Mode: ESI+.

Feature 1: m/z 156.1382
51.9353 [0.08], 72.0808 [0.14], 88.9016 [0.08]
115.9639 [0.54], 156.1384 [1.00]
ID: C9H18NO+; most likely C9H17NO as [M+H]+. No structure assigned. Elutes at 10.5 min.

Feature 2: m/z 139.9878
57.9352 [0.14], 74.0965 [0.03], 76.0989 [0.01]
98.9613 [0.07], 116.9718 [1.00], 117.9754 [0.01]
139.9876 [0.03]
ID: Reads as inorganic or metal-containing ion. This scan alone may not settle the call. Estimated probability 0.78. Elutes at 10.9 min.

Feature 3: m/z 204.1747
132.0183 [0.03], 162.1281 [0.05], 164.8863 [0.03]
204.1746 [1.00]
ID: Ion formula C14H22N+; adduct and structure open. Elutes at 10.2 min.

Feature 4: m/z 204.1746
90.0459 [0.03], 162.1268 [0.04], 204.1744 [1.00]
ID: Ion formula C14H22N+; adduct and structure open. This scan alone may not settle the call. Estimated probability 0.97. Elutes at 10.7 min.
Peak formulas, by exact mass: 90.0459: C7H6+• | 162.1268: C11H16N+ | 204.1744: C14H22N+ (precursor)

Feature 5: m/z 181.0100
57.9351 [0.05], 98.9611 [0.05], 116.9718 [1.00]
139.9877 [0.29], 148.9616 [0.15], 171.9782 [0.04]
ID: Reads as inorganic or metal-containing ion. Estimated probability 0.80. Elutes at 10.9 min.

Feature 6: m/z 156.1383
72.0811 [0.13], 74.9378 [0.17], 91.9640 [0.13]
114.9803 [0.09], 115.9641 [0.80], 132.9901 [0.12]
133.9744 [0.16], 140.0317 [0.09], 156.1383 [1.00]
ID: C9H18NO+; most likely C9H17NO as [M+H]+. No structure assigned. Elutes at 10.2 min.

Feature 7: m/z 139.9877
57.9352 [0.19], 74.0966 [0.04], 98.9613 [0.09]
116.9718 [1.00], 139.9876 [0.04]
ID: Reads as inorganic or metal-containing ion. Estimated probability 0.80. Elutes at 10.6 min.

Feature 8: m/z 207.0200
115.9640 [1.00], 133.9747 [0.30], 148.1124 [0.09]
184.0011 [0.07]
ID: Reads as inorganic or metal-containing ion. This scan alone may not settle the call. Estimated probability 0.78. Elutes at 10.7 min.

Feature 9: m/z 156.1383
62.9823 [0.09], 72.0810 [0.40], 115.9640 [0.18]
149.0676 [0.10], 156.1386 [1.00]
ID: C9H18NO+; most likely C9H17NO as [M+H]+. No structure assigned. Estimated probability 0.83. Elutes at 11.0 min.
Peak formulas, by exact mass: 72.0810: C4H10N+ | 156.1386: C9H18NO+ (precursor)

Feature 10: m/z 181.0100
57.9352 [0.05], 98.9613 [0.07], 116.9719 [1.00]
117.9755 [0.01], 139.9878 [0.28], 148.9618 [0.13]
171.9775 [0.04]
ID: Reads as inorganic or metal-containing ion. Estimated probability 0.80. Elutes at 10.1 min.

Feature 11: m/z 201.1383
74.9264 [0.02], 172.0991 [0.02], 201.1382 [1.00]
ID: C13H17N2+; most likely C13H16N2 as [M+H]+. No structure assigned. This scan alone may not settle the call. Estimated probability 0.85. Elutes at 10.9 min.
Peak formulas, by exact mass: 172.0991: C11H12N2+• | 201.1382: C13H17N2+ (precursor)

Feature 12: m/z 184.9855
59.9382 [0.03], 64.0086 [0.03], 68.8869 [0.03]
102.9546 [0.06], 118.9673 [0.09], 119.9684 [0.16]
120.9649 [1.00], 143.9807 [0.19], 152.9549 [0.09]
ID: Reads as inorganic or metal-containing ion. Estimated probability 0.80. Elutes at 10.2 min.

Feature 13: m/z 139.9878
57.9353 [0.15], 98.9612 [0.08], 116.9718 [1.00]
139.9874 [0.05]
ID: Reads as inorganic or metal-containing ion. Estimated probability 0.80. Elutes at 10.1 min.

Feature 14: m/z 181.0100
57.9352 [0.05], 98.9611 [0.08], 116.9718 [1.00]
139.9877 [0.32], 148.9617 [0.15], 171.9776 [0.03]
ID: Reads as inorganic or metal-containing ion. Estimated probability 0.80. Elutes at 10.8 min.

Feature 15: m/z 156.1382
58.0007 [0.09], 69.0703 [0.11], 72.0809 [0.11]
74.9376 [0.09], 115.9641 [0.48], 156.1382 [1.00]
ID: C9H18NO+; most likely C9H17NO as [M+H]+. No structure assigned. Elutes at 10.9 min.

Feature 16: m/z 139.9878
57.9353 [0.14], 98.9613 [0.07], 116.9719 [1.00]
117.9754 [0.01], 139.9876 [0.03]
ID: Reads as inorganic or metal-containing ion. Estimated probability 0.80. Elutes at 10.3 min.

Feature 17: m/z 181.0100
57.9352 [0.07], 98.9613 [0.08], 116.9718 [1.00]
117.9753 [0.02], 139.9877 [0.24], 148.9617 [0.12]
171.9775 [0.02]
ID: Reads as inorganic or metal-containing ion. Estimated probability 0.80. Elutes at 10.2 min.

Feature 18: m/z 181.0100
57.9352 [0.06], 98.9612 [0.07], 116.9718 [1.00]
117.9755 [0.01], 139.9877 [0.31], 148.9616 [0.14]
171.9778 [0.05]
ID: Reads as inorganic or metal-containing ion. Estimated probability 0.80. Elutes at 10.4 min.

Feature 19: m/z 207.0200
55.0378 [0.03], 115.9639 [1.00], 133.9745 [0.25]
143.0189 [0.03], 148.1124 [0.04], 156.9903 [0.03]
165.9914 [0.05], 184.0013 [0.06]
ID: Reads as inorganic or metal-containing ion. This scan alone may not settle the call. Estimated probability 0.78. Elutes at 10.3 min.

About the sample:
Instrument: Q Exactive
Sample: method: C18 reversed-phase UHPLC, Q Exactive, positive mode; run type: blank
Study: SEED - Rat Cecum
